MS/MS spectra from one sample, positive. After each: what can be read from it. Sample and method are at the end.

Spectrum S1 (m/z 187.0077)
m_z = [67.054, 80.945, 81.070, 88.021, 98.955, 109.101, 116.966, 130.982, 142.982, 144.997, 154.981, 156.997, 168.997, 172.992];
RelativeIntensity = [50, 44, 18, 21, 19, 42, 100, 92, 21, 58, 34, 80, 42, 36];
Neutral losses: H2O to 168.997, CH2O to 156.997, CH4O to 154.981, C2H2O to 144.997. Fragments with one fitting formula: 67.054 C5H7+. Formula: undetermined. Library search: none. It comes off at 35 s.

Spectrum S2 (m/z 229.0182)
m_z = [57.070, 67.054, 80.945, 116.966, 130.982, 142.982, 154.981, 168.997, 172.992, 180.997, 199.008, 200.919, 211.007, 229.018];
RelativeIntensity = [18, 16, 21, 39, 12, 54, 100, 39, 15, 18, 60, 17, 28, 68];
Neutral losses: H2O to 211.007, CH2O to 199.008, C2H4O2 to 168.997. Fragments with one fitting formula: 67.054 C5H7+. Formula: undetermined. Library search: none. It comes off at 49 s.

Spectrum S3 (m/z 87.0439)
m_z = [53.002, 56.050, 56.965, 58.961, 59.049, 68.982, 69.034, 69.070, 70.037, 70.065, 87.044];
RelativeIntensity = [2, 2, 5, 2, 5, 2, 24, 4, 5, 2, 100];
annotation = ["C3HO+ loss of CH6O", "", "", "", "C3H7O+ loss of CO", "", "C4H5O+ loss of H2O", "", "", "", "C4H7O2+ (precursor)"]
[M+H]+ of C4H6O2; best candidate, uncertain: gamma-Butyrolactone, O=C1CCCO1. (p = 0.55). It comes off at 43 s.
Possible structures for C4H6O2 [M+H]+ (probability): gamma-Butyrolactone, O=C1CCCO1, p=0.55 | Crotonic acid, CC=CC(=O)O, p=0.04 | not listed, p=0.41

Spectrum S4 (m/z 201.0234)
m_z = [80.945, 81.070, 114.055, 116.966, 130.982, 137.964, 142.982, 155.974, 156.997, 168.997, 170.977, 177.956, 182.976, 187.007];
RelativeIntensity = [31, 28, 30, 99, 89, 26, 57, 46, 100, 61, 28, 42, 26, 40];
Neutral losses: CH4O to 168.997. Fragments with one fitting formula: 81.070 C6H9+. Formula: undetermined. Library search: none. It comes off at 37 s.

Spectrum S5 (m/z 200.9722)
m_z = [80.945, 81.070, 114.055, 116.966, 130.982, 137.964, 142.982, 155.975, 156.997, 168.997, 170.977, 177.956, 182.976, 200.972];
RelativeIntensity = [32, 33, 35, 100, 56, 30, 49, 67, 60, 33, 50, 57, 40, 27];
Reads as inorganic or metal-containing ion. A better scan would help confirm this. (p = 0.78). It comes off at 42 s.

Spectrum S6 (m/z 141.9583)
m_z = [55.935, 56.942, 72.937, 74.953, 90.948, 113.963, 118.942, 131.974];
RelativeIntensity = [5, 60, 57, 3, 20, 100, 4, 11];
Reads as inorganic or metal-containing ion. (p = 0.80). It comes off at 37 s.

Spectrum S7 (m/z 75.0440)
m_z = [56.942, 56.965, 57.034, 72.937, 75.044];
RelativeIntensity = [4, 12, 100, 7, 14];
annotation = ["", "", "C3H5O+ loss of H2O", "", "C3H7O2+ (precursor)"]
Likely formula C3H6O2 ([M+H]+, ion C3H7O2+). (p = 0.98). It comes off at 53 s.
Possible structures (probability): propionate, CCC(=O)O as [M+H]+, p=0.21 | Reuterin, O=CCCO as [M+H]+, p=0.13 | Hydroxyacetone, CC(=O)CO as [M+H]+, p=0.11 | Glycerol, OCC(O)CO as [M+H-H2O]+, p=0.05 | not listed, p=0.50

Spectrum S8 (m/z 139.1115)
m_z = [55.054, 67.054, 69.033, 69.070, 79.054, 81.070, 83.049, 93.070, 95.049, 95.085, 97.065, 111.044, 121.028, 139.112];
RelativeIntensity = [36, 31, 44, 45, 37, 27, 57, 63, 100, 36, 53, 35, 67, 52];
annotation = ["C4H7+ loss of C5H8O", "C5H7+ loss of C4H8O", "C4H5O+ loss of C5H10", "C5H9+ loss of C4H6O", "C6H7+ loss of C3H8O", "C6H9+ loss of C3H6O", "C5H7O+ loss of C4H8", "C7H9+ loss of C2H6O", "C6H7O+ loss of C3H8", "C7H11+ loss of C2H4O", "C6H9O+ loss of C3H6", "", "", "C9H15O+ (precursor)"]
Likely formula C9H14O ([M+H]+, ion C9H15O+). (p = 0.80). It comes off at 40 s.

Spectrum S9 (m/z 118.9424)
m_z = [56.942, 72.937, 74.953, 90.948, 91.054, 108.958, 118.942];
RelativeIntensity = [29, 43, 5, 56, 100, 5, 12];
Likely iron adduct ion: FeCH3O3+. (p = 0.97). It comes off at 43 s.

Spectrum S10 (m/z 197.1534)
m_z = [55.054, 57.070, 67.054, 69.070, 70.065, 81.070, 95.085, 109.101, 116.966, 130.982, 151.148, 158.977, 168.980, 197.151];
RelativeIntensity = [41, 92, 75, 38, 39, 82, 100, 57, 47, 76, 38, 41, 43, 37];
Neutral losses: CH2O2 to 151.148. Fragments with one fitting formula: 151.148 C11H19+, 109.101 C8H13+, 95.085 C7H11+, 81.070 C6H9+, 69.070 C5H9+, 67.054 C5H7+, 57.070 C4H9+, 55.054 C4H7+. Formula: undetermined. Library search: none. It comes off at 36 s.

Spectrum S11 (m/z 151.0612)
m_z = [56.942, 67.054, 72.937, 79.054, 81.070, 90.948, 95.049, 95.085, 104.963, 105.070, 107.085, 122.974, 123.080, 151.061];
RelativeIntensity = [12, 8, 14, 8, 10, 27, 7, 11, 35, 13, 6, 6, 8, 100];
Likely formula C6H6N4O ([M+H]+, ion C6H7N4O+). Much of the strong signal is not assigned to this ion. It comes off at 46 s.

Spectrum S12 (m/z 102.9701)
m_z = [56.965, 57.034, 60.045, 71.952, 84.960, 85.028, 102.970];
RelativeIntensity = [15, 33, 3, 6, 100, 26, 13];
Neutral losses: H2O to 84.960, CH2O2 to 56.965. Formula: undetermined. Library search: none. It comes off at 39 s.

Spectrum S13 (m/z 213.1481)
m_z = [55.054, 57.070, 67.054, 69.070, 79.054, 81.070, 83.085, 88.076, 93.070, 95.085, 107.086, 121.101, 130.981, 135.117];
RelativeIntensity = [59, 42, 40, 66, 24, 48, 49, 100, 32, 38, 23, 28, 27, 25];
Fragments with one fitting formula: 135.117 C10H15+, 121.101 C9H13+, 107.086 C8H11+, 95.085 C7H11+, 93.070 C7H9+, 83.085 C6H11+, 81.070 C6H9+, 79.054 C6H7+, 69.070 C5H9+, 67.054 C5H7+, 57.070 C4H9+, 55.054 C4H7+. Formula: undetermined. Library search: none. It comes off at 47 s.

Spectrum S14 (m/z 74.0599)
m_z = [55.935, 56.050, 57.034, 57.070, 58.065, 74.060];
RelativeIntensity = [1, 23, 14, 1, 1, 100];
annotation = ["", "C3H6N+ loss of H2O", "C3H5O+ loss of NH3", "", "", "C3H8NO+ (precursor)"]
Likely formula C3H7NO ([M+H]+, ion C3H8NO+). (p = 0.97). It comes off at 37 s.
Possible structures for C3H7NO [M+H]+ (probability): Propanamide, CCC(N)=O, p=0.20 | Aminoacetone, CC(=O)CN, p=0.20 | not listed, p=0.60

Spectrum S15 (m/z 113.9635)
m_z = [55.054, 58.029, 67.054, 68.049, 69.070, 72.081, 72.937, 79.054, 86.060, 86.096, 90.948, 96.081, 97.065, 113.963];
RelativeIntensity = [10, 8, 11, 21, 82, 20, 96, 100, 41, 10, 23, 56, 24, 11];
Likely iron adduct ion: FeC2H4NO+. (p = 0.97). It comes off at 39 s.

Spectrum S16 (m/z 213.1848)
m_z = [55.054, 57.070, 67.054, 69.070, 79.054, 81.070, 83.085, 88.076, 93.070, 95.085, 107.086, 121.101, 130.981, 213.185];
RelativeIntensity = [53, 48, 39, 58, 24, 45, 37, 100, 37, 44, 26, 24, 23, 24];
Fragments with one fitting formula: 95.085 C7H11+, 83.085 C6H11+, 81.070 C6H9+, 69.070 C5H9+, 67.054 C5H7+, 57.070 C4H9+, 55.054 C4H7+. Formula: undetermined. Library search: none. It comes off at 47 s.

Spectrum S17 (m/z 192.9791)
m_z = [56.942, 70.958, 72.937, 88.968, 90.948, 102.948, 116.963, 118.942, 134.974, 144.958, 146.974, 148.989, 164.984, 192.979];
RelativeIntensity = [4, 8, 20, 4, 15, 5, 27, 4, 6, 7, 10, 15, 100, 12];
Likely iron adduct ion: FeC4H9O5+. (p = 0.93). It comes off at 50 s.

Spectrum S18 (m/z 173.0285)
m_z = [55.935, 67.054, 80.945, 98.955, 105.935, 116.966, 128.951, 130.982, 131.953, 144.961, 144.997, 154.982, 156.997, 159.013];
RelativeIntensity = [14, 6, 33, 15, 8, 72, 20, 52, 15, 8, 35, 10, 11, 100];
Reads as inorganic or metal-containing ion. (p = 0.80). It comes off at 35 s.

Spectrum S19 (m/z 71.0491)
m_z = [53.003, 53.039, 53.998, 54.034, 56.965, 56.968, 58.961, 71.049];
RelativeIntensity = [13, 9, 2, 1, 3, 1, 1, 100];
Likely formula C4H6O ([M+H]+, ion C4H7O+). It comes off at 51 s.

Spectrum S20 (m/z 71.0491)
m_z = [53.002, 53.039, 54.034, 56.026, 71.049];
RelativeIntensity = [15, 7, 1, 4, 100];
Likely formula C4H6O ([M+H]+, ion C4H7O+). It comes off at 40 s.

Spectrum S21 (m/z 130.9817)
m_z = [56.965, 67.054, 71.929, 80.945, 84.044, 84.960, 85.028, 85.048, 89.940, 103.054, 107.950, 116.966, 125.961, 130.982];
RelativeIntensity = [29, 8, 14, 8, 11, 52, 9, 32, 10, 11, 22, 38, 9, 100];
Formula: undetermined. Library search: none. It comes off at 51 s.

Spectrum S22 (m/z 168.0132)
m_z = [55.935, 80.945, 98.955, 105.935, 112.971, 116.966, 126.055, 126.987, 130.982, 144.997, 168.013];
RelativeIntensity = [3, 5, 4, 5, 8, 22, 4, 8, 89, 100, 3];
Reads as inorganic or metal-containing ion. A better scan would help confirm this. (p = 0.78). It comes off at 48 s.

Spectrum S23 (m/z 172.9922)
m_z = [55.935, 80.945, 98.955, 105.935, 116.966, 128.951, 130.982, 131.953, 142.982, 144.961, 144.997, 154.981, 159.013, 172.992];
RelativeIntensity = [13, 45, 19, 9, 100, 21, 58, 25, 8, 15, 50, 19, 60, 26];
Reads as inorganic or metal-containing ion. (p = 0.80). It comes off at 42 s.

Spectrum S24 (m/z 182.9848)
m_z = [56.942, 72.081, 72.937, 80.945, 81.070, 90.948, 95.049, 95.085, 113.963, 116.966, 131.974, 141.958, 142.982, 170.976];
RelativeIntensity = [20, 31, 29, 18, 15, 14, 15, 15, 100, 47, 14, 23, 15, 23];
Reads as inorganic or metal-containing ion. A better scan would help confirm this. (p = 0.78). It comes off at 48 s.

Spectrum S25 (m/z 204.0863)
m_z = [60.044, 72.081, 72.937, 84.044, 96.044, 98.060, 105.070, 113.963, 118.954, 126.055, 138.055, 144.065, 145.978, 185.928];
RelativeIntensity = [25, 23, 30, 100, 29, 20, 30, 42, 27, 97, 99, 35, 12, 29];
annotation = ["C2H6NO+", "C4H10N+", "", "C4H6NO+", "C5H6NO+", "C5H8NO+", "", "", "", "C6H8NO2+ loss of C2H6O3", "C7H8NO2+ loss of CH6O3", "C6H10NO3+ loss of C2H4O2", "", ""]
[M+H-H2O]+ of C8H15NO6; probably N-acetylglucosamine, CC(=O)NC1C(O)OC(CO)C(O)C1O or a near isomer. (p = 0.71). It comes off at 48 s.
Possible structures (probability): N-acetylglucosamine, CC(=O)NC1C(O)OC(CO)C(O)C1O as [M+H-H2O]+, p=0.27 | N-Acetyl-glucopyranosylamine, CC(=O)NC1OC(CO)C(O)C(O)C1O as [M+H-H2O]+, p=0.10 | CC1=NC2C(O1)OC(CO)C(O)C2O as [M+H]+, p=0.04 | not listed, p=0.59

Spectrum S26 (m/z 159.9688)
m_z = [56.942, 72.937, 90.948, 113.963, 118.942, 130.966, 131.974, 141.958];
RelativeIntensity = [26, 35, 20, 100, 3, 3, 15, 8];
Reads as inorganic or metal-containing ion. (p = 0.80). It comes off at 54 s.

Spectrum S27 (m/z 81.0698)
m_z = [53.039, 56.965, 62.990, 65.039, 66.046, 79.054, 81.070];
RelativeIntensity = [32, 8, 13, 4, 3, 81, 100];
The ion is C6H9+. It comes off at 51 s.

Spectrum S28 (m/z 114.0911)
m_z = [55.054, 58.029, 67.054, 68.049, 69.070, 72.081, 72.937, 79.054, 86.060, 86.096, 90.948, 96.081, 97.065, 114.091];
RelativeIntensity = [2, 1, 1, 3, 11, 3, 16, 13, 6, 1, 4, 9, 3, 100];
annotation = ["C4H7+ loss of C2H5NO", "C2H4NO+ loss of C4H8", "C5H7+ loss of CH5NO", "C4H6N+ loss of C2H6O", "C5H9+ loss of CH3NO", "C4H10N+ loss of C2H2O", "", "C6H7+ loss of H2O + NH3", "C4H8NO+ loss of C2H4", "C5H12N+ loss of CO", "", "C6H10N+ loss of H2O", "C6H9O+ loss of NH3", "C6H12NO+ (precursor)"]
[M+H]+ of C6H11NO; best candidate, uncertain: Caprolactam, OC1=NCCCCC1. (p = 0.67). It comes off at 50 s.
Possible structures (probability): Caprolactam, OC1=NCCCCC1 as [M+H]+, p=0.67 | Aminocaproic acid, NCCCCCC(=O)O as [M+H-H2O]+, p=0.04 | not listed, p=0.29

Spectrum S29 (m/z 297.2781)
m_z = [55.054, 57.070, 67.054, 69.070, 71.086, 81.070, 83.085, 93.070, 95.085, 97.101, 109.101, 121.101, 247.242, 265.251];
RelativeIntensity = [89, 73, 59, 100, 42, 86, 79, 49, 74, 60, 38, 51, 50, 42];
annotation = ["C4H7+", "C4H9+", "C5H7+", "C5H9+", "C5H11+", "C6H9+", "C6H11+", "C7H9+", "C7H11+", "C7H13+", "C8H13+", "C9H13+", "C18H31+ loss of CH6O2", "C18H33O+ loss of CH4O"]
A weak lead: FA 18:1 methyl ester, C19H36O2, [M+H]+. (p = 0.63). It comes off at 36 s.

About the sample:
MS platform: Q Exactive
This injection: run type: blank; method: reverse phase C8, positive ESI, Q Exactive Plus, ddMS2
Project: Mice GIMap Large-Intestine Positive
